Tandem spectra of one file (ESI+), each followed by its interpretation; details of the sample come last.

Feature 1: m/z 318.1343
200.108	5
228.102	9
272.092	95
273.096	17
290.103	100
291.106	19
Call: Ion C17H20NO5+, likely [M+H]+ of C17H19NO5; structure open. (p = 0.88).
Peaks: 290.103 = C15H16NO5+ | 272.092 = C15H14NO4+ | 228.102 = C14H14NO2+ | 200.108 = C13H14NO+

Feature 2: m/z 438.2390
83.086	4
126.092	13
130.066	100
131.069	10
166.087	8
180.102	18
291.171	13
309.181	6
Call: Ion C25H32N3O4+, likely [M+H]+ of C25H31N3O4; structure open. (p = 0.74).
Peaks: 309.181 = C16H25N2O4+ | 291.171 = C16H23N2O3+ | 180.102 = C10H14NO2+ | 166.087 = C9H12NO2+ | 130.066 = C9H8N+ | 126.092 = C7H12NO+ | 83.086 = C6H11+

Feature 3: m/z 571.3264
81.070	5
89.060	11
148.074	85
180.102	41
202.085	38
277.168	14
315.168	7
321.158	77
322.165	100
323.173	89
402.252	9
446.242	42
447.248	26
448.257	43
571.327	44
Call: Tentative composition C32H44N4NaO4+. (p = 0.66).
Peaks: 571.327 = precursor | 448.257 = C25H35N3NaO3+ | 446.242 = C25H33N3NaO3+ | 402.252 = C24H33N3NaO+ | 321.158 = C18H22N2NaO2+ | 315.168 = C16H24N2NaO3+ | 277.168 = C17H22N2Na+ | 202.085 = C10H13NNaO2+ | 180.102 = C10H14NO2+ | 148.074 = C7H11NNaO+ | 81.070 = C6H9+

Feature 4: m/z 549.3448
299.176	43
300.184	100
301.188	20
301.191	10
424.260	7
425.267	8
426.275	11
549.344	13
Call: Ranked ion formulas (unconfirmed): C32H45N4O4+ 0.23.

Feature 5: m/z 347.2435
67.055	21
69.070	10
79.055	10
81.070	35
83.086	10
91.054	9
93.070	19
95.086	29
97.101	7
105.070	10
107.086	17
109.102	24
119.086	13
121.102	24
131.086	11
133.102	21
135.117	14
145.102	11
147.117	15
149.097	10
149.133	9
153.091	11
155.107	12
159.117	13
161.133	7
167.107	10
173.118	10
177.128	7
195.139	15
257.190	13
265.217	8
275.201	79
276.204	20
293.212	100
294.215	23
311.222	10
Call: Ion C18H35O6+, likely [M+H]+ of C18H34O6; structure open. (p = 1.00).
Chance of each structure for C18H34O6 [M+H]+: Phloionic acid, O=C(O)CCCCCCCC(O)C(O)CCCCCCCC(=O)O: 0.30 | none of these: 0.70
Peaks: 311.222 = C18H31O4+ | 293.212 = C18H29O3+ | 275.201 = C18H27O2+ | 265.217 = C17H29O2+ | 257.190 = C18H25O+ | 177.128 = C12H17O+ | 173.118 = C9H17O3+ | 167.107 = C10H15O2+ | 161.133 = C12H17+ | 159.117 = C12H15+ | 155.107 = C9H15O2+ | 153.091 = C9H13O2+ | 149.133 = C11H17+ | 149.097 = C10H13O+ | 147.117 = C11H15+ | 145.102 = C11H13+ | 135.117 = C10H15+ | 133.102 = C10H13+ | 131.086 = C10H11+ | 121.102 = C9H13+ | 119.086 = C9H11+ | 109.102 = C8H13+ | 107.086 = C8H11+ | 105.070 = C8H9+ | 97.101 = C7H13+ | 95.086 = C7H11+ | 93.070 = C7H9+ | 91.054 = C7H7+ | 83.086 = C6H11+ | 81.070 = C6H9+ | 79.055 = C6H7+ | 69.070 = C5H9+ | 67.055 = C5H7+

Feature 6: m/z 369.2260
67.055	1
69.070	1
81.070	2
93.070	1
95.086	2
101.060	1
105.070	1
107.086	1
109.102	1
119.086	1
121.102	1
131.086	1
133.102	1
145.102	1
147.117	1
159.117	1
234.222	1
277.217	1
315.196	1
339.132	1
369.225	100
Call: A weak lead: FA 18:1;O4, C18H34O6, [M+Na]+. Another ion of the same compound would help confirm this. (p = 0.81).
Peaks: 369.225 = precursor | 277.217 = C18H29O2+ | 159.117 = C12H15+ | 147.117 = C11H15+ | 145.102 = C11H13+ | 133.102 = C10H13+ | 131.086 = C10H11+ | 121.102 = C9H13+ | 119.086 = C9H11+ | 109.102 = C8H13+ | 107.086 = C8H11+ | 105.070 = C8H9+ | 101.060 = C5H9O2+ | 95.086 = C7H11+ | 93.070 = C7H9+ | 81.070 = C6H9+ | 69.070 = C5H9+ | 67.055 = C5H7+

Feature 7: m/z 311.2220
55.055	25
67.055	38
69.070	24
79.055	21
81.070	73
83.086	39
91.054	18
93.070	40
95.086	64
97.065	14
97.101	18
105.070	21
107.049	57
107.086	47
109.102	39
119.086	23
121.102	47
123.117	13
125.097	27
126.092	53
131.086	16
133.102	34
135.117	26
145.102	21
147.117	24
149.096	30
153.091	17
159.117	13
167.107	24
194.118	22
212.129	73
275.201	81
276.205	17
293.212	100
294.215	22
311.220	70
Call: Mass differences fit H2O to 293.212, 2 H2O to 275.201. Small ions: 167.107 C10H15O2+, 153.091 C9H13O2+, 149.096 C10H13O+, 147.117 C11H15+, 135.117 C10H15+, 133.102 C10H13+, 125.097 C8H13O+, 123.117 C9H15+, 121.102 C9H13+, 119.086 C9H11+, 109.102 C8H13+, 107.086 C8H11+, 107.049 C7H7O+, 105.070 C8H9+, 97.101 C7H13+, 97.065 C6H9O+, 95.086 C7H11+, 93.070 C7H9+, 91.054 C7H7+, 83.086 C6H11+, 81.070 C6H9+, 79.055 C6H7+, 69.070 C5H9+, 67.055 C5H7+, 55.055 C4H7+. Possible markers: 91.054 (benzyl or tropylium).

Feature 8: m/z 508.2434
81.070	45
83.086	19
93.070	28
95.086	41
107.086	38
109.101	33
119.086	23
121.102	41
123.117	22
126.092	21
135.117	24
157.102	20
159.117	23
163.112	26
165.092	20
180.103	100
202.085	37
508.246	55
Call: Small ions: 165.092 C10H13O2+, 163.112 C11H15O+, 159.117 C12H15+, 157.102 C12H13+, 135.117 C10H15+, 126.092 C7H12NO+, 123.117 C9H15+, 121.102 C9H13+, 119.086 C9H11+, 109.101 C8H13+, 107.086 C8H11+, 95.086 C7H11+, 93.070 C7H9+, 83.086 C6H11+, 81.070 C6H9+.

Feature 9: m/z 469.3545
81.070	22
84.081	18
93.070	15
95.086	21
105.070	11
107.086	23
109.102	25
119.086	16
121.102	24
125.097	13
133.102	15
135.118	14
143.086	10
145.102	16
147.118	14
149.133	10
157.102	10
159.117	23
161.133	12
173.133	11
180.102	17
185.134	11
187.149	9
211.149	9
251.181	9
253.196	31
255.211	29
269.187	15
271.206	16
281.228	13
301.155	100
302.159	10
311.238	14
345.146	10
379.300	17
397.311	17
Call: Small ions: 173.133 C13H17+, 161.133 C12H17+, 159.117 C12H15+, 157.102 C12H13+, 149.133 C11H17+, 147.118 C11H15+, 145.102 C11H13+, 143.086 C11H11+, 135.118 C10H15+, 133.102 C10H13+, 125.097 C8H13O+, 121.102 C9H13+, 119.086 C9H11+, 109.102 C8H13+, 107.086 C8H11+, 105.070 C8H9+, 95.086 C7H11+, 93.070 C7H9+, 84.081 C5H10N+, 81.070 C6H9+. Possible markers: 84.081 (lysine or pipecolate immonium).

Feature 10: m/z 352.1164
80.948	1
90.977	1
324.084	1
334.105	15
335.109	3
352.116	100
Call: Ion C18H19NNaO5+, likely [M+Na]+ of C18H19NO5; structure open. (p = 0.74).
Peaks: 352.116 = precursor | 334.105 = C18H17NNaO4+ | 324.084 = C16H15NNaO5+

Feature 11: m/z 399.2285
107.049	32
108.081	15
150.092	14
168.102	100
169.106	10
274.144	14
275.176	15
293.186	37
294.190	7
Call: Ion C23H31N2O4+, likely [M+H]+ of C23H30N2O4; structure open. (p = 0.85).
Peaks: 293.186 = C16H25N2O3+ | 275.176 = C16H23N2O2+ | 274.144 = C16H20NO3+ | 168.102 = C9H14NO2+ | 150.092 = C9H12NO+ | 108.081 = C7H10N+ | 107.049 = C7H7O+

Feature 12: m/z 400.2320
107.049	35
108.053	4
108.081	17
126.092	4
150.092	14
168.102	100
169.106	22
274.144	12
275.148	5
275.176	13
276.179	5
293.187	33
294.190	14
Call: Ion C23H31N2O4+, likely [M+H]+ of C23H30N2O4; structure open. The selected precursor is its M+1 isotope peak. (p = 0.79).

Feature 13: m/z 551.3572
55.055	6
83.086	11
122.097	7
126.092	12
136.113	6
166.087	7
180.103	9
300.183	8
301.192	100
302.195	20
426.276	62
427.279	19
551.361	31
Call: Small ions: 166.087 C9H12NO2+, 136.113 C9H14N+, 126.092 C7H12NO+, 122.097 C8H12N+, 83.086 C6H11+, 55.055 C4H7+.

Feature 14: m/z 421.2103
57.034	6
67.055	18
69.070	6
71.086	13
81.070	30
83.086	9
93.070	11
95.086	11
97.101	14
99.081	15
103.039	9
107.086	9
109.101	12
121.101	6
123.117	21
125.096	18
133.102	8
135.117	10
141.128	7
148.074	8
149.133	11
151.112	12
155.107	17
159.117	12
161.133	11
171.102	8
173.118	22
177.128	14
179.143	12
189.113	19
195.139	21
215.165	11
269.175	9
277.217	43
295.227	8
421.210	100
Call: Ion C23H30N2NaO4+, likely [M+Na]+ of C23H30N2O4; structure open. Another ion of the same compound would help confirm this. (p = 0.79).
Peaks: 421.210 = precursor | 269.175 = C15H25O4+ | 215.165 = C12H23O3+ | 195.139 = C12H19O2+ | 189.113 = C9H17O4+ | 179.143 = C12H19O+ | 177.128 = C12H17O+ | 173.118 = C9H17O3+ | 171.102 = C9H15O3+ | 161.133 = C12H17+ | 159.117 = C12H15+ | 155.107 = C9H15O2+ | 151.112 = C10H15O+ | 149.133 = C11H17+ | 148.074 = C7H11NNaO+ | 141.128 = C9H17O+ | 135.117 = C10H15+ | 133.102 = C10H13+ | 125.096 = C8H13O+ | 123.117 = C9H15+ | 121.101 = C9H13+ | 109.101 = C8H13+ | 107.086 = C8H11+ | 103.039 = C4H7O3+ | 99.081 = C6H11O+ | 97.101 = C7H13+ | 95.086 = C7H11+ | 93.070 = C7H9+ | 83.086 = C6H11+ | 81.070 = C6H9+ | 71.086 = C5H11+ | 69.070 = C5H9+ | 67.055 = C5H7+ | 57.034 = C3H5O+

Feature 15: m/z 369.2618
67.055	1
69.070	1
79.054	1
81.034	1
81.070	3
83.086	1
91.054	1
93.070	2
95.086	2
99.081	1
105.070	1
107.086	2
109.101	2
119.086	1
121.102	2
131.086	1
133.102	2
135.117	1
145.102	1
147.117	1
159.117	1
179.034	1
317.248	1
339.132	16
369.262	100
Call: Small ions: 159.117 C12H15+, 147.117 C11H15+, 145.102 C11H13+, 135.117 C10H15+, 133.102 C10H13+, 131.086 C10H11+, 121.102 C9H13+, 119.086 C9H11+, 109.101 C8H13+, 107.086 C8H11+, 105.070 C8H9+, 95.086 C7H11+, 93.070 C7H9+, 83.086 C6H11+, 81.070 C6H9+, 81.034 C5H5O+, 69.070 C5H9+, 67.055 C5H7+.

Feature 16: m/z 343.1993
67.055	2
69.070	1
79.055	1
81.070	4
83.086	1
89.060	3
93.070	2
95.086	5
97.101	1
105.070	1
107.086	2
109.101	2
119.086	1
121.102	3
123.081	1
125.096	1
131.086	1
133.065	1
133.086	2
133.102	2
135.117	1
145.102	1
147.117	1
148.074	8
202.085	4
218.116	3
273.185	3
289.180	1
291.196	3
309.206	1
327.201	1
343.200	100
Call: Tentative composition C18H28N2NaO3+. Another ion of the same compound would help confirm this. (p = 0.79).
Peaks: 343.200 = precursor | 291.196 = C18H27O3+ | 289.180 = C18H25O3+ | 273.185 = C18H25O2+ | 218.116 = C11H17NNaO2+ | 202.085 = C10H13NNaO2+ | 148.074 = C7H11NNaO+ | 147.117 = C11H15+ | 145.102 = C11H13+ | 135.117 = C10H15+ | 133.102 = C10H13+ | 133.065 = C9H9O+ | 131.086 = C10H11+ | 125.096 = C8H13O+ | 123.081 = C8H11O+ | 121.102 = C9H13+ | 119.086 = C9H11+ | 109.101 = C8H13+ | 107.086 = C8H11+ | 105.070 = C8H9+ | 97.101 = C7H13+ | 95.086 = C7H11+ | 93.070 = C7H9+ | 83.086 = C6H11+ | 81.070 = C6H9+ | 79.055 = C6H7+ | 69.070 = C5H9+ | 67.055 = C5H7+
